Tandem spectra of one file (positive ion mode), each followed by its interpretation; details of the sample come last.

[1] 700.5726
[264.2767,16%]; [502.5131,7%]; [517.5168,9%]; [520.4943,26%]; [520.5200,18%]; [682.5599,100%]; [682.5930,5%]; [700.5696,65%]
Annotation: Tentative composition C40H78NO8+. Retention 370 s.
Fragment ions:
700.5696 C40H78NO8+ (precursor)
682.5599 C40H76NO7+ (loss of H2O)

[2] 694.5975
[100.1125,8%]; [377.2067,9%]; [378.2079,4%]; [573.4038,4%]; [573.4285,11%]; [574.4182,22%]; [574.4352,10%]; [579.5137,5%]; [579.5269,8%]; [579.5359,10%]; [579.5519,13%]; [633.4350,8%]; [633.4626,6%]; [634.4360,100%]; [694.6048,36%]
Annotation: Tentative composition C42H80NO6+. A better scan would help confirm this. Retention 132 s.

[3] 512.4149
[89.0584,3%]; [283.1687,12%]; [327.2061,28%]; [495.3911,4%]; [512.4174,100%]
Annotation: Tentative composition C26H58NO8+. Retention 205 s.

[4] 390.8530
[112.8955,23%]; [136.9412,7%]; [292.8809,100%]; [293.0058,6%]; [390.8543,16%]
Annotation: Reads as inorganic or metal-containing ion. Retention 23 s.

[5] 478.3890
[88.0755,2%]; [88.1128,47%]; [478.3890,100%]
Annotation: Tentative composition C29H52NO4+. Retention 212 s.
Fragment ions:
478.3890 C29H52NO4+ (precursor)
88.1128 C5H14N+
88.0755 C4H10NO+

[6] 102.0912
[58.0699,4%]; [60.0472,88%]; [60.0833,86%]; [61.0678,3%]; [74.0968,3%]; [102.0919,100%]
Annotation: Tentative composition C5H12NO+. Retention 257 s.

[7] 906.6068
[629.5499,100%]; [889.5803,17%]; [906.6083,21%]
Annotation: A weak lead: PI 38:3, C47H85O13P, [M+NH4]+. Retention 358 s.
Fragment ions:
906.6083 C47H89NO13P+ (precursor)
889.5803 C47H86O13P+ (loss of NH3)
629.5499 C41H73O4+

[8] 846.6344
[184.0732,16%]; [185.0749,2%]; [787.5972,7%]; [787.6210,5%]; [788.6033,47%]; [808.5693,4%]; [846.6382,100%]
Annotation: Tentative composition C50H89NO7P+. Retention 422 s.

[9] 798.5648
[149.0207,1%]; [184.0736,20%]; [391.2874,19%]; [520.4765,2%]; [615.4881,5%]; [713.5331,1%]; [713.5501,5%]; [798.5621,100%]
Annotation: Likely the lipid PC 36:4;O (C44H80NO9P, [M+H]+). Retention 329 s.
Fragment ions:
798.5621 C44H81NO9P+ (precursor)
713.5501 C41H78O7P+ (loss of C3H3NO2)
615.4881 C39H68O3P+ (loss of C5H13NO6)
184.0736 C5H15NO4P+

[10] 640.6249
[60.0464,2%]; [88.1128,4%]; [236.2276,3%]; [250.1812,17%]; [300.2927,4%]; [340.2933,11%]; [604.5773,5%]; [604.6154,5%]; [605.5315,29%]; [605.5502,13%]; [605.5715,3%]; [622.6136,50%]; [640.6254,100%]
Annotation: Composition C40H82NO4+; not identified further. A better scan would help confirm this. Retention 492 s.

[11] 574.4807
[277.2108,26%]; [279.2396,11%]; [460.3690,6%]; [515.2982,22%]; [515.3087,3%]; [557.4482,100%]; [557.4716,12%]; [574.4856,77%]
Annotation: Tentative formulas, best first: C36H64NO4+ 0.09. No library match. Retention 203 s.

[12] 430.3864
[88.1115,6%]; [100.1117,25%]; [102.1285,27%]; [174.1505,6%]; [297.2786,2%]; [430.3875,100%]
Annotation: Fragments with one fitting formula: 102.1285 C6H16N+, 100.1117 C6H14N+, 88.1115 C5H14N+. Tentative formulas, best first: C25H52NO4+ 0.43. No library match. Retention 250 s.

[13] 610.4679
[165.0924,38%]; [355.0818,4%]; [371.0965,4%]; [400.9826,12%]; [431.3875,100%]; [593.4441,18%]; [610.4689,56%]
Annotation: [M+NH4]+ of C35H60O7; a weak lead is Cc1c(C)c2c(c(C)c1OC1OC(CO)C(O)C(O)C1O)CCC(C)(CCCC(C)CCCC(C)CCCC(C)C)O2 or something close to it. Retention 294 s.
Ranked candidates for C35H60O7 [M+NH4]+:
Cc1c(C)c2c(c(C)c1OC1OC(CO)C(O)C(O)C1O)CCC(C)(CCCC(C)CCCC(C)CCCC(C)C)O2 0.68
Cc1c(C)c2c(c(C)c1OC1OC(C(O)CO)C(O)C1O)CCC(C)(CCCC(C)CCCC(C)CCCC(C)C)O2 0.05
other 0.27
Fragment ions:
610.4689 C35H64NO7+ (precursor)
593.4441 C35H61O7+ (loss of NH3)
431.3875 C29H51O2+ (loss of C6H13NO5)

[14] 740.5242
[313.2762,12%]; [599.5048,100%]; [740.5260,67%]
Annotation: A weak lead: PE 36:4, C41H74NO8P, [M+H]+. Retention 382 s.
Fragment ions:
740.5260 C41H75NO8P+ (precursor)
599.5048 C39H67O4+ (loss of C2H8NO4P)
313.2762 C22H35N+•

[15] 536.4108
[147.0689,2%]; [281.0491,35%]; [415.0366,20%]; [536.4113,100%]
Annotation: Reads as siloxane background ion. Retention 223 s.

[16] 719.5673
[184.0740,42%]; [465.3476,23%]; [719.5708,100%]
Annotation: Ion C39H80N2O7P+, likely [M+H]+ of C39H79N2O7P; structure open. A better scan would help confirm this. Retention 288 s.
Fragment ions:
719.5708 C39H80N2O7P+ (precursor)
465.3476 C23H50N2O5P+
184.0740 C5H15NO4P+

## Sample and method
Study design: Rats selectively bred for low (LCR) or high (HCR) running capacity were sampled at rest or after 10 minutes of exercise. Mitochondria isolated from gastrocnemius muscle were profiled by lipidomics-style LC-MS. The design compares exercise versus rest and the two lines.
This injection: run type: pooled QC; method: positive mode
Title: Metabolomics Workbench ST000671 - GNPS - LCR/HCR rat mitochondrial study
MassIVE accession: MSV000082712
